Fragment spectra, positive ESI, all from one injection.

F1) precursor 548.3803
strong (>30%): 116.107 [C6H14NO+] 386.326 [C22H44NO4+] 548.381 [C28H54NO9+ (precursor)]
medium (5-30%): 60.045 [C2H6NO+] 85.029 [C4H5O2+] 278.248 [C18H32NO+] 296.258 [C18H34NO2+] 314.270 [C18H36NO3+] 350.306 [C22H40NO2+] 368.316 [C22H42NO3+]
weak (<5%): 61.089 145.050 [C6H9O4+] 315.337 399.811
ID: Tentative composition C28H54NO9+. Confidence 0.84. RT = 5.5 min

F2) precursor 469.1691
strong (>30%): 469.169 [C20H30NaO11+ (precursor)]
medium (5-30%): 187.148 [C14H19+] 201.164 [C15H21+] 205.159 [C14H21O+] 221.115 [C11H18NaO3+] 383.168 [C17H28NaO8+] 411.290 423.327 425.179 [C19H30NaO9+] 451.319
weak (<5%): 83.050 [C5H7O+] 147.117 [C11H15+] 199.148 [C15H19+] 203.143 [C14H19O+] 219.175 [C15H23O+] 271.043 [C9H12NaO8+] 289.053 [C9H14NaO9+] 405.315
ID: Likely formula C20H30O11 ([M+Na]+, ion C20H30NaO11+). A better scan would help confirm this. Confidence 0.79. RT = 5.7 min

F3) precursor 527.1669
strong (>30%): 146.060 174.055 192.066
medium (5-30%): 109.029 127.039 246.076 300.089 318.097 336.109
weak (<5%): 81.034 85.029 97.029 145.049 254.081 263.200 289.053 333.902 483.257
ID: Fragments with one fitting formula: 127.039 C6H7O3+, 109.029 C6H5O2+. RT = 5.2 min

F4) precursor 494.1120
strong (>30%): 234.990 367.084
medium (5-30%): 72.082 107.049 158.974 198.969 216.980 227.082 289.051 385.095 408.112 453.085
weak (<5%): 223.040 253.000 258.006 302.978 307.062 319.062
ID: Fragments with one fitting formula: 107.049 C7H7O+, 72.082 C4H10N+. Tentative formulas, best first: C22H24NO10S+ (score 0.41, explains 87%). RT = 6.0 min

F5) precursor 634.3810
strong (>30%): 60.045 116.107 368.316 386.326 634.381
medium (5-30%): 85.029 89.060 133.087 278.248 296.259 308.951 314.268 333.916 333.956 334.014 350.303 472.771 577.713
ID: Fragments with one fitting formula: 133.087 C6H13O3+, 116.107 C6H14NO+, 89.060 C4H9O2+, 60.045 C2H6NO+. RT = 5.6 min

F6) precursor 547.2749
strong (>30%): 203.143 [C14H19O+] 221.154 [C14H21O2+] 231.138 [C15H19O2+] 249.149 [C15H21O3+] 393.191 411.201 [C21H31O8+]
medium (5-30%): 85.065 [C5H9O+] 101.060 [C5H9O2+] 121.101 [C9H13+] 149.096 [C10H13O+] 175.148 [C13H19+] 185.133 [C14H17+] 267.159 [C15H23O4+] 375.180
weak (<5%): 83.050 [C5H7O+] 85.029 111.081 [C7H11O+] 127.039
ID: Likely formula C26H42O12 ([M+H]+, ion C26H43O12+). Confidence 0.76. RT = 5.0 min

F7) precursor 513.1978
strong (>30%): 179.070 [C10H11O3+] 265.144 [C15H21O4+]
medium (5-30%): 69.071 [C5H9+] 127.039 [C6H7O3+] 133.065 [C9H9O+] 161.060 [C10H9O2+] 217.122 [C14H17O2+] 229.123 [C15H17O2+] 247.133 [C15H19O3+]
weak (<5%): 69.096 146.142 155.860 159.118 [C12H15+] 177.055 [C10H9O3+] 262.253 436.314 470.558
ID: Tentative composition C24H33O12+. Confidence 0.75. RT = 5.5 min

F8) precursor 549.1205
strong (>30%): 301.071 [C16H13O6+]
medium (5-30%): 358.090 [C15H18O10+•]
weak (<5%): 214.048 286.047
ID: Likely formula C25H24O14 ([M+H]+, ion C25H25O14+). A better scan would help confirm this. Confidence 0.81. RT = 5.2 min

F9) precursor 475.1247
strong (>30%): 91.055 [C7H7+] 293.081 [C18H13O4+] 311.091 [C18H15O5+] 335.092 [C20H15O5+] 353.103 [C20H17O6+]
medium (5-30%): 163.038 [C9H7O3+] 191.034 [C10H7O4+] 233.045 [C12H9O5+] 257.081 [C15H13O4+] 269.081 [C16H13O4+] 317.082 [C20H13O4+] 323.091 [C19H15O5+] 421.094 [C23H17O8+] 439.102 [C23H19O9+] 457.113 [C23H21O10+]
weak (<5%): 203.034 [C11H7O4+] 295.060 [C17H11O5+] 371.112 [C20H19O7+]
ID: Tentative composition C23H23O11+. Confidence 0.83. RT = 5.6 min

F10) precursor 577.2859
strong (>30%): 203.143 [C14H19O+] 221.154 [C14H21O2+] 231.138 [C15H19O2+] 249.149 [C15H21O3+] 393.192 411.201 [C21H31O8+]
medium (5-30%): 83.050 [C5H7O+] 85.065 [C5H9O+] 101.060 [C5H9O2+] 121.101 [C9H13+] 175.149 [C13H19+] 185.132 [C14H17+] 247.133 [C15H19O3+] 267.158 [C15H23O4+] 375.181
weak (<5%): 111.081 149.097 [C10H13O+] 219.138 [C14H19O2+]
ID: Tentative composition C27H45O13+. Confidence 0.59. RT = 5.0 min

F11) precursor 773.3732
strong (>30%): 773.371 [C39H58NaO14+ (precursor)]
medium (5-30%): 271.043 [C9H12NaO8+] 287.055 [C15H11O6+] 311.054 525.320 729.379 [C38H58NaO12+]
weak (<5%): 63.946 82.047 327.281 395.060 482.081
ID: Likely formula C39H58O14 ([M+Na]+, ion C39H58NaO14+). Confidence 0.90. RT = 5.8 min

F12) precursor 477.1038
strong (>30%): 301.071 [C16H13O6+]
medium (5-30%): 355.100 433.147
weak (<5%): 311.110
ID: [M+H]+ of C22H20O12; a weak lead is 6-O-Methylscutellarin, COc1c(OC2OC(C(=O)O)C(O)C(O)C2O)cc2oc(-c3ccc(O)cc3)cc(=O)c2c1O or something close to it. A better scan would help confirm this. Confidence 0.51. RT = 5.7 min.
Structure candidates for C22H20O12 [M+H]+, most likely first: 0.10 6-O-Methylscutellarin, COc1c(OC2OC(C(=O)O)C(O)C(O)C2O)cc2oc(-c3ccc(O)cc3)cc(=O)c2c1O | 0.05 COc1ccc(-c2cc(=O)c3c(O)cc(O)cc3o2)cc1OC1OC(C(=O)O)C(O)C(O)C1O | 0.04 Diosmetin 7-glucuronide, COc1ccc(-c2cc(=O)c3c(O)cc(OC4OC(C(=O)O)C(O)C(O)C4O)cc3o2)cc1O | 0.04 COc1ccc(-c2cc(=O)c3c(O)c(O)c(OC4OC(C(=O)O)C(O)C(O)C4O)cc3o2)cc1 | 0.77 other

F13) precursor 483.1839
strong (>30%): 483.184 [C23H31O11+ (precursor)]
medium (5-30%): 187.148 [C14H19+] 217.159 [C15H21O+] 235.133 [C14H19O3+] 317.085 437.305
weak (<5%): 135.117 [C10H15+] 171.116 [C13H15+] 173.133 [C13H17+] 175.148 [C13H19+] 185.133 [C14H17+] 191.143 [C13H19O+] 199.148 [C15H19+] 201.164 [C15H21+] 391.299 393.315 419.294 465.303
ID: Tentative composition C23H31O11+. A better scan would help confirm this. Confidence 0.58. RT = 5.1 min

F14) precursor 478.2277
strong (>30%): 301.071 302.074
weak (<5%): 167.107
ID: Ion formula C21H36NO11+; adduct and structure open. A better scan would help confirm this. RT = 5.1 min

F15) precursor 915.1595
strong (>30%): 293.042 [C15H10NaO5+] 469.074 [C21H18NaO11+]
medium (5-30%): 199.022 [C6H8NaO6+] 333.881
weak (<5%): 75.052 82.927 83.877 139.054 333.847 333.914 520.289 670.399 746.342 810.386
ID: Tentative composition C42H36NaO22+. Confidence 0.84. RT = 4.9 min

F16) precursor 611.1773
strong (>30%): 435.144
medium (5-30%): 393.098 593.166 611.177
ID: Losses from the precursor: H2O to 593.166, C6H8O6 to 435.144. Tentative formulas, best first: C32H27N4O9+ (score 0.22, explains 86%). RT = 5.8 min

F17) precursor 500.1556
strong (>30%): 146.060 [C9H8NO+] 174.055 [C10H8NO2+] 192.066 [C10H10NO3+]
medium (5-30%): 109.029 [C6H5O2+] 147.045 [C9H7O2+] 333.844
weak (<5%): 82.934 114.934 127.039 [C6H7O3+] 130.997 134.952 208.981 258.916 286.940 300.088 [C16H14NO5+] 330.994 333.877 347.760
ID: Tentative composition C25H26NO10+. Confidence 0.67. RT = 4.9 min

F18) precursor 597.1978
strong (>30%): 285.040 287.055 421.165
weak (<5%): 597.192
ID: Losses from the precursor: C6H8O6 to 421.165. Tentative formulas, best first: C31H33O12+ (score 0.55, explains 100%). If right, neutral C31H32O12, [M+H]+. Assuming C31H33O12+: peaks explained: 421.165 C25H25O6+, 287.055 C15H11O6+, 285.040 C15H9O6+. RT = 5.5 min

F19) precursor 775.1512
strong (>30%): 285.040 [C15H9O6+] 419.076 [C23H15O8+]
medium (5-30%): 163.039 [C9H7O3+] 287.055 [C15H11O6+] 437.087 [C23H17O9+] 599.119 [C32H23O12+]
weak (<5%): 257.044 271.060 391.082 [C22H15O7+]
ID: Tentative composition C38H31O18+. Confidence 0.83. RT = 4.9 min

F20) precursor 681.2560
strong (>30%): 487.212
medium (5-30%): 147.117 [C11H15+] 287.056 299.056 505.222
weak (<5%): 131.993 313.073 350.738 596.547 681.257 [C35H38N4NaO9+ (precursor)]
ID: Tentative composition C35H38N4NaO9+. This ion alone may not settle the call. Confidence 0.72. RT = 5.9 min

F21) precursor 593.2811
strong (>30%): 203.143 [C14H19O+] 221.154 [C14H21O2+] 231.138 [C15H19O2+] 249.149 [C15H21O3+] 393.191 411.202 [C21H31O8+]
medium (5-30%): 83.050 [C5H7O+] 85.065 [C5H9O+] 101.060 [C5H9O2+] 121.102 [C9H13+] 149.096 [C10H13O+] 175.148 [C13H19+] 185.133 [C14H17+] 267.159 [C15H23O4+] 375.181
weak (<5%): 111.081 [C7H11O+] 127.039 133.065
ID: Likely formula C27H44O14 ([M+H]+, ion C27H45O14+). Confidence 0.90. RT = 4.8 min

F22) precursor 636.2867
strong (>30%): 85.029 [C4H5O2+] 103.039 [C4H7O3+] 127.039 [C6H7O3+] 145.050 [C6H9O4+] 163.060 [C6H11O5+]
medium (5-30%): 97.029 [C5H5O2+] 109.029 [C6H5O2+] 187.060 [C8H11O5+] 271.081 [C12H15O7+] 289.092 [C12H17O8+] 307.102 [C12H19O9+]
weak (<5%): 69.034 81.034 99.045 [C5H7O2+] 169.050 205.071 [C8H13O6+] 253.071
ID: Tentative composition C28H46NO15+. Confidence 0.79. RT = 5.1 min

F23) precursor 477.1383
strong (>30%): 301.071 [C16H13O6+] 477.142 [C21H26NaO11+ (precursor)]
medium (5-30%): 311.110 [C13H20NaO7+] 355.100 [C14H20NaO9+] 433.147 [C20H26NaO9+]
ID: Likely formula C21H26O11 ([M+Na]+, ion C21H26NaO11+). Confidence 0.84. RT = 5.7 min.
Structure candidates for C21H26O11 [M+Na]+, most likely first: 0.14 CC(=CCOC(=O)c1ccccc1)COC1OC(COC(=O)CC(=O)O)C(O)C(O)C1O (in silico) | 0.86 other

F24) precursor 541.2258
strong (>30%): 287.038 [C9H12NaO9+] 317.083 [C11H18NaO9+] 541.226 [C24H38NaO12+ (precursor)]
medium (5-30%): 247.130 [C13H20NaO3+] 271.043 [C9H12NaO8+] 289.054 342.277 388.390 425.143 [C18H26NaO10+] 497.233
weak (<5%): 76.924 77.942 332.387 521.391 539.133
ID: Tentative composition C24H38NaO12+. Confidence 0.80. RT = 5.0 min

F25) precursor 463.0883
strong (>30%): 287.055 [C15H11O6+]
medium (5-30%): 463.088 [C21H19O12+ (precursor)]
ID: Tentative composition C21H19O12+. Class: Flavonoids. Confidence 0.62. RT = 5.7 min.
Structure candidates, most likely first: 0.08 Scutellarein-7-glucuronide, O=C(O)C1OC(Oc2cc3oc(-c4ccc(O)cc4)cc(=O)c3c(O)c2O)C(O)C(O)C1O as [M+H]+ | 0.05 O=C(O)C1OC(Oc2cc3c(O)cc(O)cc3[o+]c2-c2ccc(O)c(O)c2)C(O)C(O)C1O as [M]+ | 0.04 Luteolin 7-glucuronide, O=C(O)C1OC(Oc2cc(O)c3c(=O)cc(-c4ccc(O)c(O)c4)oc3c2)C(O)C(O)C1O as [M+H]+ | 0.04 O=C(O)C1OC(Oc2c(-c3ccc(O)c(O)c3)oc3cccc(O)c3c2=O)C(O)C(O)C1O as [M+H]+ | 0.79 other

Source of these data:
Organism: Monarda punctata
Mass spectrometer: Orbitrap Fusion
Material: flower
Setting: botanical garden, adult live plants
Project: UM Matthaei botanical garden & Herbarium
